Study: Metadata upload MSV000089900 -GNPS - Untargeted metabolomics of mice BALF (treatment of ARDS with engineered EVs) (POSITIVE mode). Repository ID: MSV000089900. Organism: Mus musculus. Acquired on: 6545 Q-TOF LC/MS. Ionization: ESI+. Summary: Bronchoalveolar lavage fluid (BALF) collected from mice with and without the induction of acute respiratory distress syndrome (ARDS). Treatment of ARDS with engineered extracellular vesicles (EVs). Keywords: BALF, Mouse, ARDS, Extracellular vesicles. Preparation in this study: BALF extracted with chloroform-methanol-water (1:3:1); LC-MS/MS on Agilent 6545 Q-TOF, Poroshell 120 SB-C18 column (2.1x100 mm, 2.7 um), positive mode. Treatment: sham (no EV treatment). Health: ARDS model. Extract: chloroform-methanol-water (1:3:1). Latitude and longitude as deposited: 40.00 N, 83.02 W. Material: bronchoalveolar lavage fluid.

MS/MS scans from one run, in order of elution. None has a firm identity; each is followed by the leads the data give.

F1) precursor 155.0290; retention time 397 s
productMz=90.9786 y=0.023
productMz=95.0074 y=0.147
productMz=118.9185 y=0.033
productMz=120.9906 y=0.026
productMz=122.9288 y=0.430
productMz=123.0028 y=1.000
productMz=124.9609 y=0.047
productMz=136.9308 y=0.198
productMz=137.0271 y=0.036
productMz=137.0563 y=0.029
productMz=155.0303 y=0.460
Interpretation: Losses from the precursor: CH4O to 123.0028, C2H4O2 to 95.0074. No confident formula. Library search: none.

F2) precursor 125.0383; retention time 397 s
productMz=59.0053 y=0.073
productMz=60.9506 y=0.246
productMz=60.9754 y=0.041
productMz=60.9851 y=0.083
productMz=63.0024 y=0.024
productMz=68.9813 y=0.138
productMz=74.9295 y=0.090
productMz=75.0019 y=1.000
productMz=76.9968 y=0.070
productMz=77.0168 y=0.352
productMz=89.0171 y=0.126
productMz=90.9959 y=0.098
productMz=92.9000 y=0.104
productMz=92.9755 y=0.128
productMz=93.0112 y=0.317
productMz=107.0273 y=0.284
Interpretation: Reads as aluminium adduct ion (AlC2H10O4+). (p = 0.68)

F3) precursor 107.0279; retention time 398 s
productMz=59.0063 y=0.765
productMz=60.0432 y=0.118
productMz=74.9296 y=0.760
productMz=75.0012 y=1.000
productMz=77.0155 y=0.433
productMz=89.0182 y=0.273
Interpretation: Losses from the precursor: H2O to 89.0182, CH4O to 75.0012. No confident formula. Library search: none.

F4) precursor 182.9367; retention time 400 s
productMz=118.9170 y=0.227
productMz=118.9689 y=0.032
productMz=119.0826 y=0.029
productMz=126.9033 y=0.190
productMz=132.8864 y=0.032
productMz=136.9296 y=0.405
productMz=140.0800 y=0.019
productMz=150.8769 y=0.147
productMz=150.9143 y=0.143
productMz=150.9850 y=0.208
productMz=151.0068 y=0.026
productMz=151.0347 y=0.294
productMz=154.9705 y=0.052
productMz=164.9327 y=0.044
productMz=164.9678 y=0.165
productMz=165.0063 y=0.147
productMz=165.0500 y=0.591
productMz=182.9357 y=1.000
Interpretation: Tentative composition C5H2ClNaO2P+. A better scan would help confirm this.

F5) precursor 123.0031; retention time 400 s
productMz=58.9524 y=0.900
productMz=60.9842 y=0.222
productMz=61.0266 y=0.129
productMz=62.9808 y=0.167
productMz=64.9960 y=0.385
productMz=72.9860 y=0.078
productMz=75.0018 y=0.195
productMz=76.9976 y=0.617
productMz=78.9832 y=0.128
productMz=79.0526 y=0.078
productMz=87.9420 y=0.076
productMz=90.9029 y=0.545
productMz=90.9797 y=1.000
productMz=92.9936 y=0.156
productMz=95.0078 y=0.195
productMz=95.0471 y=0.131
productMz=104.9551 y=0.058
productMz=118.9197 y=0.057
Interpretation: Losses from the precursor: CO to 95.0078, CH2O to 92.9936, CH2O2 to 76.9976. No confident formula. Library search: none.

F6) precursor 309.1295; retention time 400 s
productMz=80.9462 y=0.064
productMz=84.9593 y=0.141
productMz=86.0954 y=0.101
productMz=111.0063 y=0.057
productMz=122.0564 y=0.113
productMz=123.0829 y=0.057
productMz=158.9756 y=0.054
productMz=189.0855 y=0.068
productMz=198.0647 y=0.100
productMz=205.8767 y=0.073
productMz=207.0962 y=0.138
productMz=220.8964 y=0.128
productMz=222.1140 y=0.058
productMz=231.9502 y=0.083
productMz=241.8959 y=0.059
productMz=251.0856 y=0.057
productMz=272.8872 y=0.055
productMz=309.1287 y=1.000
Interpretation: No confident formula. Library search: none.

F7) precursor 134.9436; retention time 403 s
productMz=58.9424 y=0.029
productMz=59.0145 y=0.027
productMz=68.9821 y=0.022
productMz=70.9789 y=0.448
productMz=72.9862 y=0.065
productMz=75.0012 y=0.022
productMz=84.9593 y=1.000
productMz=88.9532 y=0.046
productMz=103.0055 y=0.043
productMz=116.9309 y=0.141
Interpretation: Reads as inorganic or metal-containing ion. (p = 0.80)

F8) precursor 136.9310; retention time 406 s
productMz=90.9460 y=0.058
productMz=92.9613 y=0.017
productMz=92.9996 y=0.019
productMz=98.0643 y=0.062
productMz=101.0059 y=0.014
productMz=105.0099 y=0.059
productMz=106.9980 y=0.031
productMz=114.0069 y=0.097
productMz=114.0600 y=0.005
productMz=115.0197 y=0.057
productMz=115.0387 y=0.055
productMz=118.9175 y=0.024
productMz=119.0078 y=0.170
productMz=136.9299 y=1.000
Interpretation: Reads as inorganic or metal-containing ion. A better scan would help confirm this. (p = 0.65)

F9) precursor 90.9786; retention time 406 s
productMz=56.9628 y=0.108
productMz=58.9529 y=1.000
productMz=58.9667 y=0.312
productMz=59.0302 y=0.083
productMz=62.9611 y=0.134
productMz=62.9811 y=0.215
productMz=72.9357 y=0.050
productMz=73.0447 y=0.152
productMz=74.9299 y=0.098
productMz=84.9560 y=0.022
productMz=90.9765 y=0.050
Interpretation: Reads as inorganic or metal-containing ion. (p = 0.80)

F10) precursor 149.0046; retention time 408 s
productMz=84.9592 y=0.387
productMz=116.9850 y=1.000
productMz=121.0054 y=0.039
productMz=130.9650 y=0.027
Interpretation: Reads as inorganic or metal-containing ion. (p = 0.80)

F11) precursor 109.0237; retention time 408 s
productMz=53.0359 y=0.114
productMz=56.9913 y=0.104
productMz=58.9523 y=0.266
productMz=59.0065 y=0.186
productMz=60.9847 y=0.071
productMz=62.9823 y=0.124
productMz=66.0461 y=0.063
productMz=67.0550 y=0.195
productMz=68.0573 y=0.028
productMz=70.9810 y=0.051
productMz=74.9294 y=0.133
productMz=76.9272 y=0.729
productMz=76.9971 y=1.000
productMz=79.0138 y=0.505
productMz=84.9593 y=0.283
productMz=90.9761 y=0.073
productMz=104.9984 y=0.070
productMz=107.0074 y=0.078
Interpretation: Losses from the precursor: CH2O to 79.0138, CH4O to 76.9971, C2H6O to 62.9823. No confident formula. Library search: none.

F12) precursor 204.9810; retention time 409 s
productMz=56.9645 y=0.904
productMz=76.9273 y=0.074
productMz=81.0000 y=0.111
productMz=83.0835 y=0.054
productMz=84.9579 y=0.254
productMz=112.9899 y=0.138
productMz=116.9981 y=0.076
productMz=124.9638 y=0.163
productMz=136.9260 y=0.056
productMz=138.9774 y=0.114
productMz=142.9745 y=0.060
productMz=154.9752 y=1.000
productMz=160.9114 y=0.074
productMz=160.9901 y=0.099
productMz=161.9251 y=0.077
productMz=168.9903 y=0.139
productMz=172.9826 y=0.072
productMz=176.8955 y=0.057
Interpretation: Reads as inorganic or metal-containing ion. (p = 0.80)

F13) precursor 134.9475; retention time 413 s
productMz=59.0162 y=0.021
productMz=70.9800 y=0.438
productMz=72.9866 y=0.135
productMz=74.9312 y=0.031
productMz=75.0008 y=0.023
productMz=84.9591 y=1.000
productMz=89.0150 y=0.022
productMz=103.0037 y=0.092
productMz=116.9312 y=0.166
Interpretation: Reads as inorganic or metal-containing ion. (p = 0.80)

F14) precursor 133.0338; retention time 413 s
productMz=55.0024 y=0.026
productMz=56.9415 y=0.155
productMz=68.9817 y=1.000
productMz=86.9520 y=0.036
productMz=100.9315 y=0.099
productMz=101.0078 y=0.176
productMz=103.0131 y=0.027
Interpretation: Reads as magnesium adduct ion (MgC3H9O4+). (p = 0.74)

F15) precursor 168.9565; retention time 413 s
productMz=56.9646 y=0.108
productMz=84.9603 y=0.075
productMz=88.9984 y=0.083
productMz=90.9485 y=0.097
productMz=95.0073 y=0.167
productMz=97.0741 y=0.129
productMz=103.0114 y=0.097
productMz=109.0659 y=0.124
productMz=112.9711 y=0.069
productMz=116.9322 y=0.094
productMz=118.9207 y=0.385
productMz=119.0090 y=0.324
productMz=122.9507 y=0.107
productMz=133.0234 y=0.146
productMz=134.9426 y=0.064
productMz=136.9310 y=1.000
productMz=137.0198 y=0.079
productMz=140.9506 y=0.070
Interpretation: Reads as inorganic or metal-containing ion. (p = 0.80)

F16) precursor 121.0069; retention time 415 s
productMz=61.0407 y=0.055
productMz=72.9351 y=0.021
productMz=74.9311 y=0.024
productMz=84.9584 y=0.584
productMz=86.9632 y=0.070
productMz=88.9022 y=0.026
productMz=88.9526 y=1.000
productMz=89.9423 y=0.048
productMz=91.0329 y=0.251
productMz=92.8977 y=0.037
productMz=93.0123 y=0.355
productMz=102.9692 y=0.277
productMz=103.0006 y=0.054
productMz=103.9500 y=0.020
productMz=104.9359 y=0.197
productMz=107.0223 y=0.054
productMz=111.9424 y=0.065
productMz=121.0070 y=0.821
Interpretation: Reads as inorganic or metal-containing ion. (p = 0.80)

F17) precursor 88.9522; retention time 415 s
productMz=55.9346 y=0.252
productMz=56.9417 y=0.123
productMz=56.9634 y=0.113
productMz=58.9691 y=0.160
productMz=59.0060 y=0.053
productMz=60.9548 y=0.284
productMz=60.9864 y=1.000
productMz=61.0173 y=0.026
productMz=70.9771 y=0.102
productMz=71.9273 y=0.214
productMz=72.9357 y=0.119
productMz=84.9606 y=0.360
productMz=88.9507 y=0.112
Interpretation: Reads as inorganic or metal-containing ion. (p = 0.80)

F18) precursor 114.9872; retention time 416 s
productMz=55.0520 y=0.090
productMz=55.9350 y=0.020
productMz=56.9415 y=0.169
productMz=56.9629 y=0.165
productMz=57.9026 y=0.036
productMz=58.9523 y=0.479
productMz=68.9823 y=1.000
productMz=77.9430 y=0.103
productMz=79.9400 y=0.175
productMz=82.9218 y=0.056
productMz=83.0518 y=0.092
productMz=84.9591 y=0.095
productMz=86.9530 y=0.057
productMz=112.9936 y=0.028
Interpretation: Reads as inorganic or metal-containing ion. (p = 0.80)

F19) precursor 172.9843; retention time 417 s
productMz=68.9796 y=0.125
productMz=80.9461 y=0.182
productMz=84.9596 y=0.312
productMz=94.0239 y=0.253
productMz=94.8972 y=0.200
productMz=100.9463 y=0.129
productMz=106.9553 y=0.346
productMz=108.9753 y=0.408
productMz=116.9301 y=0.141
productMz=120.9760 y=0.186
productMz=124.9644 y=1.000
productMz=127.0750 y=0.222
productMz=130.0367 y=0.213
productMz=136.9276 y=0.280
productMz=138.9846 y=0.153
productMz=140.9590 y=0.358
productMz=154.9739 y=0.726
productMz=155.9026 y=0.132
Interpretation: Reads as inorganic or metal-containing ion. A better scan would help confirm this. (p = 0.78)

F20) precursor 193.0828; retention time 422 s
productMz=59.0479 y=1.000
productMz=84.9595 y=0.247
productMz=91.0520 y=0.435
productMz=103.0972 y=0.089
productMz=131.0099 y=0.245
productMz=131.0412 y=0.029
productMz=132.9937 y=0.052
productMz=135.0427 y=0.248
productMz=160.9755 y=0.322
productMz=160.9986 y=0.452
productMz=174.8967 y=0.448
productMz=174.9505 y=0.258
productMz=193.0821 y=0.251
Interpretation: Tentative composition C9H14NaO3+.

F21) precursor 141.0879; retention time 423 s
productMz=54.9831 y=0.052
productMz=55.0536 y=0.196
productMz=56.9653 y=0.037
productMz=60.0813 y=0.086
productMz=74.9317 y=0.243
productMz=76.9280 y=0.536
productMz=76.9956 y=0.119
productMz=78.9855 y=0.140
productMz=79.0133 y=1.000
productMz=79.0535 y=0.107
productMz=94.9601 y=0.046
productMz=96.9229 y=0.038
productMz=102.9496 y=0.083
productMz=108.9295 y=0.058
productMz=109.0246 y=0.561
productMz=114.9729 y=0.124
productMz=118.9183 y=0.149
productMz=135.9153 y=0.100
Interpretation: No confident formula. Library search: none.

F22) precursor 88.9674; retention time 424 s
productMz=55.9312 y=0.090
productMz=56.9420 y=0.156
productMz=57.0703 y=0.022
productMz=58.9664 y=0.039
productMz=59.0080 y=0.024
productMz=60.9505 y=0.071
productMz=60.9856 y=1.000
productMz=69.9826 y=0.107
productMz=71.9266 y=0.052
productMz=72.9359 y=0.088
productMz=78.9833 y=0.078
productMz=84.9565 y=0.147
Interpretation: Reads as inorganic or metal-containing ion. (p = 0.80)

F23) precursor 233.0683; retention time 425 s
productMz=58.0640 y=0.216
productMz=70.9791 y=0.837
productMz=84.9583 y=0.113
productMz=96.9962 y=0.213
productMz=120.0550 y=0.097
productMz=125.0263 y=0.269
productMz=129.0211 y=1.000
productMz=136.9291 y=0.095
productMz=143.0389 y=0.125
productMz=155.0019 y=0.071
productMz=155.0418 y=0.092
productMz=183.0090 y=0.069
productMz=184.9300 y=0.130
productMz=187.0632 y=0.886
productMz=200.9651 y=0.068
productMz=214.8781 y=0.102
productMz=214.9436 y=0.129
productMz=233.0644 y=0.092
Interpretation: Losses from the precursor: CH2O2 to 187.0632. No confident formula. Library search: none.

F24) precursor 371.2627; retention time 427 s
productMz=110.0612 y=0.063
productMz=157.1071 y=0.092 annotation=C6H13N4O+
productMz=180.8767 y=0.075
productMz=209.1663 y=0.082
productMz=210.1482 y=1.000 annotation=C12H20NO2+
productMz=214.9814 y=0.071
productMz=224.9414 y=0.073
productMz=227.1735 y=0.288 annotation=C12H23N2O2+
productMz=244.2015 y=0.147 annotation=C12H26N3O2+
productMz=275.8629 y=0.103
productMz=278.8964 y=0.066
productMz=288.8550 y=0.080
productMz=292.9032 y=0.069
productMz=295.8301 y=0.083
productMz=334.8556 y=0.137
productMz=337.2099 y=0.300
productMz=353.2467 y=0.099
productMz=354.2339 y=0.263
Interpretation: Tentative composition C18H35N4O4+. A better scan would help confirm this. (p = 0.69)

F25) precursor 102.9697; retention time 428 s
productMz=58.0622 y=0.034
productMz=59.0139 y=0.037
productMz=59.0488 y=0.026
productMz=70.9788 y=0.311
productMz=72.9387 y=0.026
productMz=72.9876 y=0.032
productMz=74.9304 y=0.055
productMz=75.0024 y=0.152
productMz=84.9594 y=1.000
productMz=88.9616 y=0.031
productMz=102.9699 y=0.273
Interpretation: Reads as inorganic or metal-containing ion. (p = 0.80)
